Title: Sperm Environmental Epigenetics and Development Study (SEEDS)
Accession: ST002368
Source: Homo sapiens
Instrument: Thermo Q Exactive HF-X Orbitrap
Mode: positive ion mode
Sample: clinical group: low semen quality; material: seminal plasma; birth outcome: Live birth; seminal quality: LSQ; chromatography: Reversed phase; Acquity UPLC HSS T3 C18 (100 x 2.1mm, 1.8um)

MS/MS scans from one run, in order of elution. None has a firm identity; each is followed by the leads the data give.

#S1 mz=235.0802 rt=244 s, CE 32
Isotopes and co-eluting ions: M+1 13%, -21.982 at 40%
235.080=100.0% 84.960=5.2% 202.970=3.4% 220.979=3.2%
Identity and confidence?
Ion formula C8H12N4NaO3+; adduct and structure open. This ion alone may not settle the call.

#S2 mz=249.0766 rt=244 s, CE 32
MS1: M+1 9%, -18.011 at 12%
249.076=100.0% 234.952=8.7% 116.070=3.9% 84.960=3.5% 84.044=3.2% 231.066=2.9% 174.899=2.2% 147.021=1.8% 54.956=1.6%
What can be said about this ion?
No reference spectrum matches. No formula scored well. Mass differences fit H2O to 231.066. Small ions: 84.044 C4H6NO+. Often a marker: 84.044 (glutamate or glutamine fragment); isomers are possible.

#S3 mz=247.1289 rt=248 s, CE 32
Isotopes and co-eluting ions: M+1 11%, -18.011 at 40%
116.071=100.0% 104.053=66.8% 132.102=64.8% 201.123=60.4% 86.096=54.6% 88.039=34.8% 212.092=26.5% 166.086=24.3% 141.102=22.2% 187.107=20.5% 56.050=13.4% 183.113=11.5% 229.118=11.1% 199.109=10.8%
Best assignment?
Tentatively Asp-Ile, CCC(C)C(NC(=O)C(N)CC(=O)O)C(=O)O or a related isomer (C10H18N2O5, [M+H]+). Estimated probability 0.62.
Ranked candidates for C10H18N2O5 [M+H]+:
- Asp-Ile, CCC(C)C(NC(=O)C(N)CC(=O)O)C(=O)O, p=62%
- aspartylleucine, CC(C)CC(NC(=O)C(N)CC(=O)O)C(=O)O, p=11%
- none of these, p=27%
Fragment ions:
- m/z 56.050 C3H6N+
- m/z 86.096 C5H12N+
- m/z 88.039 C3H6NO2+
- m/z 116.071 C5H10NO2+
- m/z 132.102 C6H14NO2+
- m/z 141.102 C7H13N2O+
- m/z 166.086 C9H12NO2+ (loss of CH7NO3)
- m/z 183.113 C9H15N2O2+ (loss of CH2O2 + H2O)
- m/z 187.107 C8H15N2O3+ (loss of C2H4O2)
- m/z 199.109 C9H15N2O3+ (loss of CH4O2)
- m/z 201.123 C9H17N2O3+ (loss of CH2O2)
- m/z 212.092 C10H14NO4+ (loss of H2O + NH3)
- m/z 229.118 C10H17N2O4+ (loss of H2O)

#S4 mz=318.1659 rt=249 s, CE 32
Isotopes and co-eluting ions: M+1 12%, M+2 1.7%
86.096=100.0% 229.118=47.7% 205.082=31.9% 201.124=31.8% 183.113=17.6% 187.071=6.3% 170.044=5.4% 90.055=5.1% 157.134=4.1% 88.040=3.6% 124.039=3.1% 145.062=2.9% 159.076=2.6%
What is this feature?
Tentatively Ile-Asp-Ala, CCC(C)C(N)C(=O)NC(CC(=O)O)C(=O)NC(C)C(=O)O or a related isomer (C13H23N3O6, [M+H]+). Estimated probability 0.52.
Ranked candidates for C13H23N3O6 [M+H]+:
- Ile-Asp-Ala, CCC(C)C(N)C(=O)NC(CC(=O)O)C(=O)NC(C)C(=O)O, p=26%
- Leu-Asp-Ala, CC(C)CC(N)C(=O)NC(CC(=O)O)C(=O)NC(C)C(=O)O, p=9%
- none of these, p=65%
Fragment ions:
- m/z 86.096 C5H12N+
- m/z 90.055 C3H8NO2+
- m/z 157.134 C8H17N2O+
- m/z 170.044 C7H8NO4+
- m/z 183.113 C9H15N2O2+
- m/z 187.071 C7H11N2O4+
- m/z 201.124 C9H17N2O3+
- m/z 205.082 C7H13N2O5+
- m/z 229.118 C10H17N2O4+ (loss of C3H7NO2)

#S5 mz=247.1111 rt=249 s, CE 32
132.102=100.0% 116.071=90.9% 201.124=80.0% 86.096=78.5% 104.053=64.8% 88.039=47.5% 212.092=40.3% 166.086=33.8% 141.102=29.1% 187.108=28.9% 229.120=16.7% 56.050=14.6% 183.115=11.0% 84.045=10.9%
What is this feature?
Tentatively Methionylproline, CSCCC(N)C(=O)N1CCCC1C(=O)O or a related isomer (C10H18N2O3S, [M+H]+). Likely class: Carboxylic acids and derivatives. Estimated probability 0.68. The spectrum may be mixed.
Ranked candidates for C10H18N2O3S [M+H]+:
- Methionylproline, CSCCC(N)C(=O)N1CCCC1C(=O)O, p=68%
- none of these, p=32%
Fragment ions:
- m/z 56.050 C3H6N+
- m/z 84.045 C4H6NO+
- m/z 86.096 C5H12N+
- m/z 88.039 C3H6NO2+
- m/z 104.053 C4H10NS+
- m/z 116.071 C5H10NO2+
- m/z 132.102 C6H14NO2+
- m/z 141.102 C7H13N2O+
- m/z 166.086 C9H12NO2+ (loss of CH7NOS)
- m/z 187.108 C8H15N2O3+ (loss of C2H4S)
- m/z 201.124 C9H17N2O3+ (loss of CH2S)

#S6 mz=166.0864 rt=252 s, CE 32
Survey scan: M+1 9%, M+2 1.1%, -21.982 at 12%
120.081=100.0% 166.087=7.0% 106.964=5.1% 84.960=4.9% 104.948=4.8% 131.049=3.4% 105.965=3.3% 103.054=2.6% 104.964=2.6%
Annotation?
Ion formula C9H12NO2+; adduct and structure open. This scan alone may not settle the call. Estimated probability 0.98.
Fragment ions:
- m/z 120.081 C8H10N+ (loss of CH2O2)
- m/z 166.087 C9H12NO2+ (precursor)

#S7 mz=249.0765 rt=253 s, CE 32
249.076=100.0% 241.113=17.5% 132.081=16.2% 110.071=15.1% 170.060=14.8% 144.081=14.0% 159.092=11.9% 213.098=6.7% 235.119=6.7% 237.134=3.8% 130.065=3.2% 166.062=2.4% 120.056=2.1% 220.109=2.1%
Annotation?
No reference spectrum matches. No formula scored well. Small ions: 144.081 C10H10N+, 130.065 C9H8N+, 120.056 C6H6N3+, 110.071 C5H8N3+. Often a marker: 130.065 (indole methylene), 110.071 (histidine immonium); isomers are possible. The spectrum may be mixed.

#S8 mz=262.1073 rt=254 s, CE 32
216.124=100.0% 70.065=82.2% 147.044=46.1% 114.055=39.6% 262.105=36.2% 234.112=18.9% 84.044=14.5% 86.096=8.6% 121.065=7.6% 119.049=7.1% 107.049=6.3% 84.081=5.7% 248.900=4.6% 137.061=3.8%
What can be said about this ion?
Ion formula C14H16NO4+; adduct and structure open. Estimated probability 1.00. The spectrum may be mixed.
Fragment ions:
- m/z 70.065 C4H8N+
- m/z 84.044 C4H6NO+
- m/z 84.081 C5H10N+
- m/z 107.049 C7H7O+
- m/z 114.055 C5H8NO2+
- m/z 119.049 C8H7O+
- m/z 121.065 C8H9O+
- m/z 147.044 C9H7O2+
- m/z 234.112 C13H16NO3+ (loss of CO)
- m/z 262.105 C14H16NO4+ (precursor)

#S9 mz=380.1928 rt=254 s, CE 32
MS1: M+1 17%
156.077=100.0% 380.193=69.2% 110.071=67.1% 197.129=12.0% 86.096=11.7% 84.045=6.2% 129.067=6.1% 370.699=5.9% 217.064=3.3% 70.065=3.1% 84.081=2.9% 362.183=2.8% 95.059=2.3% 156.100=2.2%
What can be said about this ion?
Ion formula probably C17H26N5O5+. Estimated probability 0.84.
Fragment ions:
- m/z 84.045 C4H6NO+
- m/z 86.096 C5H12N+
- m/z 110.071 C5H8N3+
- m/z 156.077 C6H10N3O2+
- m/z 197.129 C10H17N2O2+
- m/z 380.193 C17H26N5O5+ (precursor)

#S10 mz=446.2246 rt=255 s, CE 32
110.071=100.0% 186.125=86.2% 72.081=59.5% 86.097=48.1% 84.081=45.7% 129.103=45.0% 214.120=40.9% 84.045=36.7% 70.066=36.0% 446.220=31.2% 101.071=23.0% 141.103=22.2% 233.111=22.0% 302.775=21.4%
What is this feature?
Ion C18H32N5O8+, likely [M+H]+ of C18H31N5O8; structure open. This scan alone may not settle the call. Estimated probability 0.93. The spectrum may be mixed.
Ranked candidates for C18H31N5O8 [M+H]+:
- CC(C)C(NC(=O)C(N)CC(N)=O)C(=O)NC(C(=O)NC(CC(=O)O)C(=O)O)C(C)C (in silico), p=14%
- none of these, p=86%
Fragment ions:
- m/z 70.066 C4H8N+
- m/z 72.081 C4H10N+
- m/z 84.045 C4H6NO+
- m/z 84.081 C5H10N+
- m/z 86.097 C5H12N+
- m/z 101.071 C4H9N2O+
- m/z 110.071 C5H8N3+
- m/z 129.103 C6H13N2O+
- m/z 141.103 C7H13N2O+
- m/z 446.220 C18H32N5O8+ (precursor)

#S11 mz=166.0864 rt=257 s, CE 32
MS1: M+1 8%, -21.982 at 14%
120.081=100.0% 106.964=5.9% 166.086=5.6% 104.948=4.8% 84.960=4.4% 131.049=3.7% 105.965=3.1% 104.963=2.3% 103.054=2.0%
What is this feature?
Ion formula C9H12NO2+; adduct and structure open. This scan alone may not settle the call. Estimated probability 0.98.
Fragment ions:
- m/z 120.081 C8H10N+ (loss of CH2O2)
- m/z 166.086 C9H12NO2+ (precursor)

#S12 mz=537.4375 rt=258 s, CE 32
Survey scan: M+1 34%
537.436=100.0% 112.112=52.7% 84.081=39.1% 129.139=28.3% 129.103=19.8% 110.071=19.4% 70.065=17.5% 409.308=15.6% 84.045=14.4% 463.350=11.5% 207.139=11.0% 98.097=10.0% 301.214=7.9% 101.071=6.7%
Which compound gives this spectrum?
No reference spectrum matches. No formula scored well. Small ions: 129.139 C7H17N2+, 112.112 C7H14N+, 110.071 C5H8N3+, 101.071 C4H9N2O+, 98.097 C6H12N+, 84.081 C5H10N+, 84.045 C4H6NO+, 70.065 C4H8N+. Often a marker: 110.071 (histidine immonium), 84.081 (lysine or pipecolate immonium), 84.045 (glutamate or glutamine fragment); isomers are possible.

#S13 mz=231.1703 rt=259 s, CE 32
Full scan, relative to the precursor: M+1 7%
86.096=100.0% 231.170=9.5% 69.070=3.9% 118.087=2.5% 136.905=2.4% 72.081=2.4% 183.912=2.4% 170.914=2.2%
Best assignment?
Tentatively H-Ile-Val-OH, CCC(C)C(N)C(=O)NC(C(=O)O)C(C)C or a related isomer (C11H22N2O3, [M+H]+). Estimated probability 0.52.
Ranked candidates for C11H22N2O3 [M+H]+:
- H-Ile-Val-OH, CCC(C)C(N)C(=O)NC(C(=O)O)C(C)C, p=52%
- Leucylvaline, CC(C)CC(N)C(=O)NC(C(=O)O)C(C)C, p=6%
- none of these, p=42%
Fragment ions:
- m/z 86.096 C5H12N+
- m/z 231.170 C11H23N2O3+ (precursor)

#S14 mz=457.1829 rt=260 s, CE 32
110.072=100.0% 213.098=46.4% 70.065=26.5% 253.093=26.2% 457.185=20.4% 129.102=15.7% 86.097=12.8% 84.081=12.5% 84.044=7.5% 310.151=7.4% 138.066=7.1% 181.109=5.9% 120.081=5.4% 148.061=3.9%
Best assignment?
Tentatively NC(Cc1cnc[nH]1)C(=O)NC(CC(=O)O)C(=O)NC(Cc1c[nH]c2ccccc12)C(=O)O or a related isomer (C21H24N6O6, [M+H]+). This scan alone may not settle the call. Estimated probability 0.70. The spectrum may be mixed.
Ranked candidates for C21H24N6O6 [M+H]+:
- NC(Cc1cnc[nH]1)C(=O)NC(CC(=O)O)C(=O)NC(Cc1c[nH]c2ccccc12)C(=O)O, p=70%
- none of these, p=30%
Fragment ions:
- m/z 70.065 C4H8N+
- m/z 84.044 C4H6NO+
- m/z 84.081 C5H10N+
- m/z 86.097 C5H12N+
- m/z 110.072 C5H8N3+
- m/z 120.081 C8H10N+
- m/z 129.102 C6H13N2O+
- m/z 138.066 C6H8N3O+
- m/z 181.109 C8H13N4O+
- m/z 213.098 C8H13N4O3+
- m/z 253.093 C10H13N4O4+
- m/z 310.151 C13H20N5O4+
- m/z 457.185 C21H25N6O6+ (precursor)

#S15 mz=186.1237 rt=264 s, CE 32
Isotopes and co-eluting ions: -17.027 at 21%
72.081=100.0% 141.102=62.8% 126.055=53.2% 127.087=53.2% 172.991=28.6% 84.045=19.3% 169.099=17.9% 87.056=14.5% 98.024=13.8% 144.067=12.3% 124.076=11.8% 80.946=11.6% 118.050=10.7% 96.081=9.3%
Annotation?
Ion formula probably C8H16N3O2+. This scan alone may not settle the call. Estimated probability 0.87.
Fragment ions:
- m/z 72.081 C4H10N+
- m/z 84.045 C4H6NO+
- m/z 87.056 C3H7N2O+ (loss of C5H9NO)
- m/z 96.081 C6H10N+ (loss of C2H6N2O2)
- m/z 98.024 C4H4NO2+ (loss of C4H12N2)
- m/z 124.076 C7H10NO+ (loss of CH6N2O)
- m/z 126.055 C6H8NO2+ (loss of C2H8N2)
- m/z 127.087 C6H11N2O+ (loss of C2H5NO)
- m/z 141.102 C7H13N2O+ (loss of CH3NO)

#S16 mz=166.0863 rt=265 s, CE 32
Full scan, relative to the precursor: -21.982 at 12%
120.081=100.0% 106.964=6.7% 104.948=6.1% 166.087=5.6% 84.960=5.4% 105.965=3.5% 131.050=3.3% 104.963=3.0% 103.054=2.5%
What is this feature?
Ion formula C9H12NO2+; adduct and structure open. This scan alone may not settle the call. Estimated probability 0.98.
Fragment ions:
- m/z 120.081 C8H10N+ (loss of CH2O2)
- m/z 166.087 C9H12NO2+ (precursor)

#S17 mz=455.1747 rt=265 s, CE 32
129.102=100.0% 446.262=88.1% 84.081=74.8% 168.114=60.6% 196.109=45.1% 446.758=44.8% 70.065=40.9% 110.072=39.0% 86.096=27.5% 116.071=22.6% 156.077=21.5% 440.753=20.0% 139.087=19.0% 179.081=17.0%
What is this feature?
Ion C17H28N4NaO9+, likely [M+Na]+ of C17H28N4O9; structure open. Likely class: Polypeptides. This scan alone may not settle the call. Estimated probability 0.92.
Fragment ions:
- m/z 70.065 C4H8N+
- m/z 84.081 C5H10N+
- m/z 86.096 C5H12N+
- m/z 110.072 C5H8N3+
- m/z 116.071 C5H10NO2+
- m/z 129.102 C6H13N2O+
- m/z 139.087 C7H11N2O+
- m/z 156.077 C6H10N3O2+
- m/z 168.114 C8H14N3O+
- m/z 179.081 C9H11N2O2+
- m/z 196.109 C9H14N3O2+

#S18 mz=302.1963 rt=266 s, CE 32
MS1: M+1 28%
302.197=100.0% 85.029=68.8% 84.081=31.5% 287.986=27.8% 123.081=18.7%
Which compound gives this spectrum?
Ion formula probably C15H28NO5+. Estimated probability 0.88.
Fragment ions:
- m/z 84.081 C5H10N+
- m/z 85.029 C4H5O2+
- m/z 123.081 C8H11O+
- m/z 302.197 C15H28NO5+ (precursor)

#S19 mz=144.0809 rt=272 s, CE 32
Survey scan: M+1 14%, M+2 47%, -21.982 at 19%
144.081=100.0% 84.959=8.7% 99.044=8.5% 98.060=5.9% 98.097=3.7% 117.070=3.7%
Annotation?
Ion formula C10H10N+; adduct and structure open. This scan alone may not settle the call.

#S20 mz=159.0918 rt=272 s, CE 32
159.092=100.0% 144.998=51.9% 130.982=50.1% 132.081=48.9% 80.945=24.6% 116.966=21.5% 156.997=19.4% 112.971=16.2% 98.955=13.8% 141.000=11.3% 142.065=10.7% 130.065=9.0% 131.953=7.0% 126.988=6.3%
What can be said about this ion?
Ion formula C10H11N2+; adduct and structure open. This scan alone may not settle the call. The spectrum may be mixed.

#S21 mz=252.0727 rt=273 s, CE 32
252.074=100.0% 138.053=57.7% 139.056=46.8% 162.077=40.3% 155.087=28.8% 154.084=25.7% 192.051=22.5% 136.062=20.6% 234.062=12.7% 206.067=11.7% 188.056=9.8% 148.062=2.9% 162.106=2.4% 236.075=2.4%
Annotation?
Ion C9H10N5O4+, likely [M+H]+ of C9H9N5O4; structure open. Estimated probability 0.99. The spectrum may be mixed.
Ranked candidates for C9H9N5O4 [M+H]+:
- 2-(9H-purin-6-ylamino)butanedioic acid, O=C(O)CC(Nc1ncnc2[nH]cnc12)C(=O)O, p=44%
- none of these, p=56%
Fragment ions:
- m/z 136.062 C5H6N5+
- m/z 148.062 C6H6N5+
- m/z 154.084 C6H10N4O+•
- m/z 162.077 C7H8N5+ (loss of C2H2O4)
- m/z 188.056 C8H6N5O+ (loss of CH2O2 + H2O)
- m/z 192.051 C7H6N5O2+ (loss of C2H4O2)
- m/z 206.067 C8H8N5O2+ (loss of CH2O2)
- m/z 234.062 C9H8N5O3+ (loss of H2O)
- m/z 252.074 C9H10N5O4+ (precursor)

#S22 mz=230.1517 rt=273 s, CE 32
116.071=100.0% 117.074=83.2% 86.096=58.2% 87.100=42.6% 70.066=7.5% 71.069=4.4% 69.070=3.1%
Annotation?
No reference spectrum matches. No formula scored well. Small ions: 116.071 C5H10NO2+, 86.096 C5H12N+, 70.066 C4H8N+. Often a marker: 86.096 (leucine or isoleucine immonium); isomers are possible. The spectrum may be mixed.

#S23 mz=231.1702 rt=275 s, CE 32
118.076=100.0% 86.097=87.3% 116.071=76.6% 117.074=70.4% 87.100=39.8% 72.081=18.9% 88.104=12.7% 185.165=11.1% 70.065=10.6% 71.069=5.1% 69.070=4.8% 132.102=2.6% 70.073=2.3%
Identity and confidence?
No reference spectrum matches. No formula scored well. Small ions: 116.071 C5H10NO2+, 86.097 C5H12N+, 72.081 C4H10N+, 70.065 C4H8N+. Often a marker: 86.097 (leucine or isoleucine immonium); isomers are possible. The spectrum may be mixed.

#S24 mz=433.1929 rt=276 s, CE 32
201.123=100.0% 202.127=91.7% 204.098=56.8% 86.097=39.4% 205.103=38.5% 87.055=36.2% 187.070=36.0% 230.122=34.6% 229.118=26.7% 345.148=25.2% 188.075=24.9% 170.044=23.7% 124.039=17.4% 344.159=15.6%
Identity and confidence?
Ion C17H29N4O9+, likely [M+H]+ of C17H28N4O9; structure open. This scan alone may not settle the call. Estimated probability 0.87. The spectrum may be mixed.
Fragment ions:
- m/z 86.097 C5H12N+
- m/z 87.055 C3H7N2O+
- m/z 124.039 C6H6NO2+
- m/z 170.044 C5H6N4O3+•
- m/z 201.123 C9H17N2O3+
- m/z 204.098 C7H14N3O4+
- m/z 229.118 C10H17N2O4+
- m/z 344.159 C15H24N2O7+•

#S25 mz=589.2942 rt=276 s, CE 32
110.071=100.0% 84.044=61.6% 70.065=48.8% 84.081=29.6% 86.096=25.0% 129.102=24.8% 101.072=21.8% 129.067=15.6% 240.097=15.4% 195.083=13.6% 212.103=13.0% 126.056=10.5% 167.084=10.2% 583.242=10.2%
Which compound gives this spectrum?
Ion C23H41N8O10+, likely [M+H]+ of C23H40N8O10; structure open. This scan alone may not settle the call. Estimated probability 0.90. The spectrum may be mixed.
Fragment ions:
- m/z 70.065 C4H8N+
- m/z 84.044 C4H6NO+
- m/z 84.081 C5H10N+
- m/z 86.096 C5H12N+
- m/z 101.072 C4H9N2O+
- m/z 110.071 C5H8N3+
- m/z 126.056 C6H8NO2+
- m/z 129.067 C5H9N2O2+
- m/z 129.102 C6H13N2O+
- m/z 212.103 C9H14N3O3+
- m/z 240.097 C10H14N3O4+

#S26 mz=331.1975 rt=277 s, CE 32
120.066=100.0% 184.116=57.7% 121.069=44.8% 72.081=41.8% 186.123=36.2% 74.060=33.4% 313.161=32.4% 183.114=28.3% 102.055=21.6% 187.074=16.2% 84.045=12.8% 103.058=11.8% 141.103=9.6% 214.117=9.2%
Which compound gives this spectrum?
Ion formula probably C14H27N4O5+. Estimated probability 0.51. The spectrum may be mixed.
Fragment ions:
- m/z 72.081 C4H10N+
- m/z 74.060 C3H8NO+
- m/z 84.045 C4H6NO+
- m/z 102.055 C4H8NO2+
- m/z 120.066 C4H10NO3+
- m/z 141.103 C7H13N2O+
- m/z 186.123 C8H16N3O2+

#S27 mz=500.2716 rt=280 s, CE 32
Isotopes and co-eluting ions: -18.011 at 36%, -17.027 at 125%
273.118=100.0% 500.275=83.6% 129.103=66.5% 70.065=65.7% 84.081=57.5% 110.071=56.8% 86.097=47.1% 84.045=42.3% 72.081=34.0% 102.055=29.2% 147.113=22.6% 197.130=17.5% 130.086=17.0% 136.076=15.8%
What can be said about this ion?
Ion C22H38N5O8+, likely [M+H]+ of C22H37N5O8; structure open. This scan alone may not settle the call. Estimated probability 0.91.
Fragment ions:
- m/z 70.065 C4H8N+
- m/z 72.081 C4H10N+
- m/z 84.045 C4H6NO+
- m/z 84.081 C5H10N+
- m/z 86.097 C5H12N+
- m/z 102.055 C4H8NO2+
- m/z 110.071 C5H8N3+
- m/z 129.103 C6H13N2O+
- m/z 130.086 C6H12NO2+
- m/z 136.076 C8H10NO+
- m/z 147.113 C6H15N2O2+
- m/z 500.275 C22H38N5O8+ (precursor)

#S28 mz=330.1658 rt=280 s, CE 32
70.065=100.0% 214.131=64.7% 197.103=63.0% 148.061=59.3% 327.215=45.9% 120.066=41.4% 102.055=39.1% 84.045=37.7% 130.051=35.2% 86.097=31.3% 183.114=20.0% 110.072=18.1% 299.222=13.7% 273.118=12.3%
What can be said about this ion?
Ion formula probably C14H24N3O6+. Estimated probability 0.69.
Fragment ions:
- m/z 70.065 C4H8N+
- m/z 84.045 C4H6NO+
- m/z 86.097 C5H12N+
- m/z 102.055 C4H8NO2+
- m/z 120.066 C4H10NO3+
- m/z 130.051 C5H8NO3+
- m/z 148.061 C5H10NO4+
- m/z 197.103 C7H17O6+

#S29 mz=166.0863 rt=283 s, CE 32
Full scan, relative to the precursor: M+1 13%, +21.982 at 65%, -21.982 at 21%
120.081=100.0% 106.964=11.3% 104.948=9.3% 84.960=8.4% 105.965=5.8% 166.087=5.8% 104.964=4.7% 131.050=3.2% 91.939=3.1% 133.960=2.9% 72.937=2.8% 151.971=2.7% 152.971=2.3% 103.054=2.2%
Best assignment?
Tentatively Phenylalanine, NC(Cc1ccccc1)C(=O)O or a related isomer (C9H11NO2, [M+H]+). Estimated probability 0.63.
Ranked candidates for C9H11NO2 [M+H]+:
- Phenylalanine, NC(Cc1ccccc1)C(=O)O, p=42%
- none of these, p=58%
Fragment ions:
- m/z 120.081 C8H10N+ (loss of CH2O2)
- m/z 166.087 C9H12NO2+ (precursor)
